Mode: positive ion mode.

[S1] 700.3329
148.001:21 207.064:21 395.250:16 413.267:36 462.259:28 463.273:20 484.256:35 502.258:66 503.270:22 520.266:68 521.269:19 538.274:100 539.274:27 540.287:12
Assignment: Assigned ions: 484.256 C21H42NO9S+, 413.267 C21H42NaO4S+. Tentatively CC(CCC(=O)NCCS(=O)(=O)O)C1CCC2C3C(O)CC4CC(OC5OC(CO)C(O)C(O)C5O)CCC4(C)C3CC(O)C12C or a related isomer (C32H55NO12S, [M+Na]+). Confidence 0.52. tR 260 s.

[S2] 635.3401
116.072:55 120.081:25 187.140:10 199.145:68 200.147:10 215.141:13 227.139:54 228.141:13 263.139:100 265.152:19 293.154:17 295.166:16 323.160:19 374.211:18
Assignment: Small ions: 120.081 C8H10N+. Often a marker: 120.081 (phenylalanine immonium); isomers are possible. tR 214 s.

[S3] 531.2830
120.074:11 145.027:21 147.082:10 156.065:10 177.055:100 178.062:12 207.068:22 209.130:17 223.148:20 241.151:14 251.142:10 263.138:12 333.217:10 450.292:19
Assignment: Small ions: 156.065 C7H10NO3+. tR 250 s.

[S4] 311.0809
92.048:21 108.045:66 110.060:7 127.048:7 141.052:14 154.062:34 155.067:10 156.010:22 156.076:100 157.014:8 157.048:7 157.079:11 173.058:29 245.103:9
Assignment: Fragment formulas: 245.103 C12H13N4O2+, 156.076 C6H10N3O2+, 110.060 C6H8NO+, 108.045 C6H6NO+, 92.048 C6H6N+. [M+H]+ of C12H14N4O4S, probably Sulfadimethoxine, COc1cc(NS(=O)(=O)c2ccc(N)cc2)nc(OC)n1. Confidence 0.75. tR 255 s.
Structure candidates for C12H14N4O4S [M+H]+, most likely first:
  Sulfadimethoxine, COc1cc(NS(=O)(=O)c2ccc(N)cc2)nc(OC)n1 (75%)
  Sulfadoxine, COc1ncnc(NS(=O)(=O)c2ccc(N)cc2)c1OC (8%)
  sulphamoprine, COc1cc(OC)nc(NS(=O)(=O)c2ccc(N)cc2)n1 (7%)
  other (10%)

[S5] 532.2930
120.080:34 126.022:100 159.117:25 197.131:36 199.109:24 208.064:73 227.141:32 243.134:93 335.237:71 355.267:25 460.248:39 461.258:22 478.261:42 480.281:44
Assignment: Ion C26H46NO8S+, likely [M+H]+ of C26H45NO8S; structure open. Confidence 0.76. tR 254 s.
Structure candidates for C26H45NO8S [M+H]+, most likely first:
  CC(CCC(=O)NCCS(=O)(=O)O)C1CCC2(O)C3C(O)CC4CC(O)CC(O)C4(C)C3CCC12C (14%)
  CC(CCC(=O)NCCS(=O)(=O)O)C1CCC2C3C(O)CC4C(O)C(O)CCC4(C)C3CC(O)C12C (10%)
  CCC12CCC(O)CC1C(O)C(O)C1C3CCC(C(C)CCC(=O)NCCS(=O)(=O)O)C3C(O)CC12 (8%)
  CC(CCC(=O)NCCS(=O)(=O)O)C1CCC2C3C(O)C(O)C4CC(O)CCC4(C)C3CC(O)C12C (in silico) (3%)
  other (65%)

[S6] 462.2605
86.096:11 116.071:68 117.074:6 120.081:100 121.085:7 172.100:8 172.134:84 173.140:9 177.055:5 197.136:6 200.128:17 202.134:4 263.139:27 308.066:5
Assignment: Peaks explained: 172.134 C9H18NO2+, 120.081 C8H10N+, 116.071 C5H10NO2+. Tentative composition C24H36N3O6+. Confidence 0.57. tR 255 s.

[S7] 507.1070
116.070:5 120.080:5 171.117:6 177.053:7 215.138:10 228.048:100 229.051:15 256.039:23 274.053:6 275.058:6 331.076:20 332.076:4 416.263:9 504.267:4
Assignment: Small ions: 171.117 C13H15+, 120.080 C8H10N+. tR 236 s.

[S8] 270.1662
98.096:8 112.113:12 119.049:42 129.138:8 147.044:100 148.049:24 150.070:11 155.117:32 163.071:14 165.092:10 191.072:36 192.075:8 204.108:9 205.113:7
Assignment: Small ions: 98.096 C6H12N+. tR 236 s.

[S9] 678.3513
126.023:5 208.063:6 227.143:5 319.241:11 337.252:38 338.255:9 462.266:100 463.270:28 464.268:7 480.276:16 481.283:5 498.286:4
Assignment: Peaks explained: 480.276 C26H42NO5S+, 337.252 C24H33O+, 319.241 C24H31+. Ion C32H56NO12S+, likely [M+H]+ of C32H55NO12S; structure open. tR 261 s.

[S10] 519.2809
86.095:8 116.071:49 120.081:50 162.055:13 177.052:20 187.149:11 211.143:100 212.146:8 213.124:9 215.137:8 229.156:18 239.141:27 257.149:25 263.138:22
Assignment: Assigned ions: 211.143 C11H19N2O2+, 120.081 C8H10N+, 116.071 C5H10NO2+. Ion C26H39N4O7+, likely [M+H]+ of C26H38N4O7; structure open. Confidence 0.89. tR 226 s.

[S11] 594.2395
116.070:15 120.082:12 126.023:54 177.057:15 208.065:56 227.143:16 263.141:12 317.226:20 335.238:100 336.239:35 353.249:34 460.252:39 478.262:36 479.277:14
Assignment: Fragment formulas: 478.262 C22H40NO10+, 460.252 C22H38NO9+. Ion C26H44NO10S2+, likely [M+H]+ of C26H43NO10S2; structure open. tR 240 s.

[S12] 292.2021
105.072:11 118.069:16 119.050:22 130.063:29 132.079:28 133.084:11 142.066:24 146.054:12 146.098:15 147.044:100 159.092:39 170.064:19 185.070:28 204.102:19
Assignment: Main product ions: 204.102 C12H14NO2+, 159.092 C10H11N2+, 147.044 C9H7O2+, 142.066 C10H8N+. Tentative composition C16H26N3O2+. Confidence 0.57. tR 215 s.
Structure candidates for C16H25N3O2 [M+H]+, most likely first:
  p-Coumaroyl spermidine, NCCCNCCCCNC(=O)C=Cc1ccc(O)cc1 (12%)
  NCCCCNCCCNC(=O)C=Cc1ccc(O)cc1 (in silico) (6%)
  NCCCCNCCCNC(=O)C=Cc1cccc(O)c1 (in silico) (3%)
  other (79%)

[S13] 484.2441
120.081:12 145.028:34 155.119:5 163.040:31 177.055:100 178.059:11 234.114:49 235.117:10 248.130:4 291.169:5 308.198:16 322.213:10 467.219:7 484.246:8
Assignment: Assigned ions: 145.028 C9H5O2+, 120.081 C8H10N+. Composition C26H34N3O6+; not identified further. tR 222 s.

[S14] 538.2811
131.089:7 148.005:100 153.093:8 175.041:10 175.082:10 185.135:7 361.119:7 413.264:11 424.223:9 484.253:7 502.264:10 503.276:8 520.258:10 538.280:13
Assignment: Main product ions: 413.264 C24H38NaO4+, 148.005 C4H6NO3S+, 131.089 C7H15S+. Ion C26H45NNaO7S+, likely [M+Na]+ of C26H45NO7S; structure open. Confidence 0.96. tR 256 s.
Structure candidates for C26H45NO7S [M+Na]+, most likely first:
  taurohyocholic acid, CC(CCC(=O)NCCS(=O)(=O)O)C1CCC2C3C(O)C(O)C4CC(O)CCC4(C)C3CCC12C (7%)
  CC(CCC(=O)NCCS(=O)(=O)O)C1CCC2C3(O)CCC4CC(O)CCC4(C)C3CC(O)C12C (6%)
  CC(CCC(=O)NCCS(=O)(=O)O)C1CCC2C3CC(O)C4CC(O)CCC4(C)C3CC(O)C12C (4%)
  CC(CCC(=O)NCCS(=O)(=O)O)C1CCC2C3C(O)CC4CC(O)CCC4(C)C3(O)CCC12C (3%)
  other (80%)

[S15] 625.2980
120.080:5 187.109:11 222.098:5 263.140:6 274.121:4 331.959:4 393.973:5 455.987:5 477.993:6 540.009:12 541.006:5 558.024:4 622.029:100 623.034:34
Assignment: Tentative composition C29H42N6NaO8+. This spectrum alone may not be enough to confirm it. Some main peaks are unassigned, so the spectrum may be mixed. tR 225 s.

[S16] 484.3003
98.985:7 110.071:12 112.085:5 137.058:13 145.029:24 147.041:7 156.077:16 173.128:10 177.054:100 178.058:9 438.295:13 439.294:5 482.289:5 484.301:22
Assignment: Losses from the precursor: CH2O2 to 438.295. Small ions: 173.128 C8H17N2O2+, 110.071 C5H8N3+. tR 251 s.

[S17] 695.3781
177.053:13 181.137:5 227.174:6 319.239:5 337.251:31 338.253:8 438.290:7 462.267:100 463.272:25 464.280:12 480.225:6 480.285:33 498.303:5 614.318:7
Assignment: Ion C32H59N2O12S+, likely [M+NH4]+ of C32H55NO12S; structure open. A better scan would help confirm this. Confidence 0.71. tR 260 s.
Structure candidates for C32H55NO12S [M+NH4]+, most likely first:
  CC(CCC(=O)NCCS(=O)(=O)O)C1CCC2C3C(O)CC4CC(OC5OC(CO)C(O)C(O)C5O)CCC4(C)C3CC(O)C12C (25%)
  other (75%)

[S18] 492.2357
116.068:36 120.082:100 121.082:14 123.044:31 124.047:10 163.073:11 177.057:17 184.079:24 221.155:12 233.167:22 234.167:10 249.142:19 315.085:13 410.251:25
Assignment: Small ions: 123.044 C7H7O2+. tR 260 s.

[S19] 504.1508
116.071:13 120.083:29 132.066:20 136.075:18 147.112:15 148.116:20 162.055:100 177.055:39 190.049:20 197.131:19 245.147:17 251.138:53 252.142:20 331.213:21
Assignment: Tentative composition C24H26NO11+. A better scan would help confirm this. tR 219 s.

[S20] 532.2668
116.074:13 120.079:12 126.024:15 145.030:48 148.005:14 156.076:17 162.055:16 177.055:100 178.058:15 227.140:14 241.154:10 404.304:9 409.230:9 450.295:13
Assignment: Small ions: 156.076 C6H10N3O2+. tR 252 s.

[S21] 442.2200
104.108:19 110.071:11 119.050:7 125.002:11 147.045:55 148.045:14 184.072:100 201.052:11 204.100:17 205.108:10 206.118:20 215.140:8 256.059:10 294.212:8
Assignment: Tentatively the lipid LPC 10:1;O2 (C18H36NO9P, [M+H]+). Confidence 0.74. tR 220 s.

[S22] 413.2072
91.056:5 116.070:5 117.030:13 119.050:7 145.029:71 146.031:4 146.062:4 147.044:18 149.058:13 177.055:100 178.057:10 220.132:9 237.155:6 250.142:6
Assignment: Main product ions: 177.055 C10H9O3+, 145.029 C9H5O2+. Ion C23H29N2O5+, likely [M+H]+ of C23H28N2O5; structure open. Confidence 0.84. tR 248 s.
Structure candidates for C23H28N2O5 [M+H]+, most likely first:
  COc1cc(C=CC(=O)NCCCCNC(=O)CCc2ccc(O)cc2)ccc1O (in silico) (15%)
  COc1cc(C=CC(=O)N(CCCCN)C(=O)CCc2ccc(O)cc2)ccc1O (in silico) (3%)
  other (82%)

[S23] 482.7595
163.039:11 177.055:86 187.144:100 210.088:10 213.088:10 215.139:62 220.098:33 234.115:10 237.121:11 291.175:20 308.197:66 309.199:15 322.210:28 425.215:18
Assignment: Unknown. tR 215 s.

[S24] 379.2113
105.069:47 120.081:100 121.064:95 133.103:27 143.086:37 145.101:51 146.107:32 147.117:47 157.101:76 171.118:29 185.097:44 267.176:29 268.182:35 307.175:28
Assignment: Small ions: 157.101 C12H13+, 147.117 C11H15+, 145.101 C11H13+. tR 233 s.

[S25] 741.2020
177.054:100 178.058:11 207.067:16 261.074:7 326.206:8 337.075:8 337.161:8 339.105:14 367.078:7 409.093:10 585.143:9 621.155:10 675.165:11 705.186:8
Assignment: Tentative composition C36H37O17+. A better scan would help confirm this. Confidence 0.75. tR 227 s.

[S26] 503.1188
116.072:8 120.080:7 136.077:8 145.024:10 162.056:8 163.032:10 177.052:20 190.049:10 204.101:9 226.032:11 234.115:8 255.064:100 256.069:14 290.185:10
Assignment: Tentatively Malonyldaidzin, O=C(O)CC(=O)OCC1OC(Oc2ccc3c(=O)c(-c4ccc(O)cc4)coc3c2)C(O)C(O)C1O or a related isomer (C24H22O12, [M+H]+). A better scan would help confirm this. Confidence 0.52. tR 228 s.
Structure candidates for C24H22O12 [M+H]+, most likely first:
  O=C(O)CC(=O)OCC1OC(Oc2cc(O)c3c(=O)c(-c4ccccc4)coc3c2)C(O)C(O)C1O (13%)
  O=C(O)CC(=O)OC1C(Oc2ccc3c(=O)c(-c4ccc(O)cc4)coc3c2)OC(CO)C(O)C1O (6%)
  Malonyldaidzin, O=C(O)CC(=O)OCC1OC(Oc2ccc3c(=O)c(-c4ccc(O)cc4)coc3c2)C(O)C(O)C1O (5%)
  other (76%)

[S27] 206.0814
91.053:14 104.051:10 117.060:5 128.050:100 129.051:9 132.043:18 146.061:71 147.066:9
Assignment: Tentative composition C11H12NO3+. This spectrum alone may not be enough to confirm it. Confidence 0.80. tR 230 s.
Structure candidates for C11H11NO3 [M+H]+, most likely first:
  Methyl oxindole-3-acetate, COC(=O)CC1C(=O)Nc2ccccc21 (48%)
  2-(4-oxo-2,3-dihydro-1H-quinolin-2-yl)acetic acid, O=C(O)CC1CC(=O)c2ccccc2N1 (3%)
  other (49%)

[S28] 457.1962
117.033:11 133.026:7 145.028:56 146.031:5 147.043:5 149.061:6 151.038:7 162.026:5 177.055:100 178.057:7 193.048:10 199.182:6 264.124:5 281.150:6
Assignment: Assigned ions: 193.048 C10H9O4+, 177.055 C10H9O3+, 145.028 C9H5O2+, 117.033 C8H5O+. Ion C24H29N2O7+, likely [M+H]+ of C24H28N2O7; structure open. Confidence 0.87. tR 246 s.

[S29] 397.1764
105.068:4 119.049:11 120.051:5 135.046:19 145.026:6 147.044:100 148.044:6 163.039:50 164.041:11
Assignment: Main product ions: 163.039 C9H7O3+, 147.044 C9H7O2+, 119.049 C8H7O+. Ion C22H25N2O5+, likely [M+H]+ of C22H24N2O5; structure open. Confidence 0.80. tR 243 s.
Structure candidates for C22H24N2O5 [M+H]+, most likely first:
  O=C(C=Cc1ccc(O)cc1)NCCCCNC(=O)C=Cc1ccc(O)c(O)c1 (43%)
  other (57%)

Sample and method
Species: Mus musculus
Instrument: maXis
Preparation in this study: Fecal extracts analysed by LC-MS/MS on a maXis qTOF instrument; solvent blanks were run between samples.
Method: maXis qTOF, LC-MS/MS
Treatment: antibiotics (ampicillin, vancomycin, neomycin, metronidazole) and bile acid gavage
Material: feces
Time: 48 hours
Project: Antibiotic Mice Gavage Fecal Longitudinal Study
Accession: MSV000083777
